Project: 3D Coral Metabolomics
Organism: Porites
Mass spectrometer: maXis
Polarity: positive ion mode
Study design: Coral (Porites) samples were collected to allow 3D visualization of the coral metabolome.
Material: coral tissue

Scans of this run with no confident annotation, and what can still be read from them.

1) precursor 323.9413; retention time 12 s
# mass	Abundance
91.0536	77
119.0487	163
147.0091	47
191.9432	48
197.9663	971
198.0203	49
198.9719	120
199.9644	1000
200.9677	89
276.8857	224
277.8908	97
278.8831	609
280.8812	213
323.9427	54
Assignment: Likely inorganic or metal-containing ion. Confidence 0.80.

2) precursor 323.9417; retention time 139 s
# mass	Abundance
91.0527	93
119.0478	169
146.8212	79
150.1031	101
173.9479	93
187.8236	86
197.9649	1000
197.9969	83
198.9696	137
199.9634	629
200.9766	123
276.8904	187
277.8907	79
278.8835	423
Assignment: Likely inorganic or metal-containing ion. Confidence 0.80.

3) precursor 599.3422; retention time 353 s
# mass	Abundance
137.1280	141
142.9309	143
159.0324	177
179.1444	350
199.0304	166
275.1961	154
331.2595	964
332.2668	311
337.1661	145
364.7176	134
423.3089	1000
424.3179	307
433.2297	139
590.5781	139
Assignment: Neutral losses: C6H8O6 to 423.3089. Formula candidates: C32H47N4O7+, score 0.09. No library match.

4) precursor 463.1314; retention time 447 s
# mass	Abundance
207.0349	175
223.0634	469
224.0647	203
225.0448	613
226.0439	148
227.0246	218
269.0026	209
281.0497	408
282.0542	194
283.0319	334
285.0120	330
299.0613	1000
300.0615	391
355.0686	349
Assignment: Formula: undetermined. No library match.

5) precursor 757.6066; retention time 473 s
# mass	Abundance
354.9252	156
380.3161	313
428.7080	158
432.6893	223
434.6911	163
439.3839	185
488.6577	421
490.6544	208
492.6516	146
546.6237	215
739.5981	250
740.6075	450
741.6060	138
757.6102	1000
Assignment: Neutral losses: H2O to 739.5981. Formula: undetermined. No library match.

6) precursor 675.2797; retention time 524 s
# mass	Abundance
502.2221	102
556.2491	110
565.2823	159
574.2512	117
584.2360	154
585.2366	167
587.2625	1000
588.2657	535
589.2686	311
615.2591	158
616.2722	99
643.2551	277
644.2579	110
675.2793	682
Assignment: Neutral losses: CH4O to 643.2551, C2H4O2 to 615.2591. Formula: undetermined. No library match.

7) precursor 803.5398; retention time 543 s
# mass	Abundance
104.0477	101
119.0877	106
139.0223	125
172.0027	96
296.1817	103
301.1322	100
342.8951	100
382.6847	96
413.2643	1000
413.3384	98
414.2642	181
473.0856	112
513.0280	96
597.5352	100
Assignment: [2M+Na]+ of C24H38O4; a weak lead is Diisooctyl phthalate, CC(C)CCCCCOC(=O)c1ccccc1C(=O)OCCCCCC(C)C or something close to it. Another ion of the same compound would help confirm this. Confidence 0.51.

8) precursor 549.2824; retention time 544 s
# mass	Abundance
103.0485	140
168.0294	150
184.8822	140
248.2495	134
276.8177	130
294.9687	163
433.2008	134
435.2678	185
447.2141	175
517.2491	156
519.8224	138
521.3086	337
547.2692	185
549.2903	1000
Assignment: Formula: undetermined. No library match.

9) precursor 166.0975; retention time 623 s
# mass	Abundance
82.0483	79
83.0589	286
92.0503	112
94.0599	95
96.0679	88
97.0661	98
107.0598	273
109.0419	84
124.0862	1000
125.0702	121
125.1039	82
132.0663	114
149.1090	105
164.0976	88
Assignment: Neutral losses: C2H2O to 124.0862. C8H12N3O+; most likely C8H11N3O as [M+H]+. No structure assigned. Confidence 0.73.
Ranked candidates for C8H11N3O [M+H]+: 0.04 CC(=O)Nc1nc(N)ccc1C (in silico) | 0.03 CC(=O)Nc1cc(C)cc(N)n1 (in silico) | 0.03 CC(=O)Nc1ccc(C)c(N)n1 (in silico) | 0.90 none of these

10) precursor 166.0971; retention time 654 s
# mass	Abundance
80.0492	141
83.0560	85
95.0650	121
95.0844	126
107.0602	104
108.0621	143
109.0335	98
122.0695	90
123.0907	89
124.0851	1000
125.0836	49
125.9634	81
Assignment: Fragments with one fitting formula: 107.0602 C6H7N2+, 80.0492 C5H6N+. Formula: undetermined. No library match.

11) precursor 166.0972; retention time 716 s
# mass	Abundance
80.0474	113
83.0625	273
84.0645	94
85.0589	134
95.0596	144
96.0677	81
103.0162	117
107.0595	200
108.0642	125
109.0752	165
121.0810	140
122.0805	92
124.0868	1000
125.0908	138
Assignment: Neutral losses: C2H2O to 124.0868. Assigned ions: 124.0868 C6H10N3+, 109.0752 C6H9N2+, 107.0595 C6H7N2+, 95.0596 C5H7N2+. Tentative composition C8H12N3O+. Confidence 0.70.
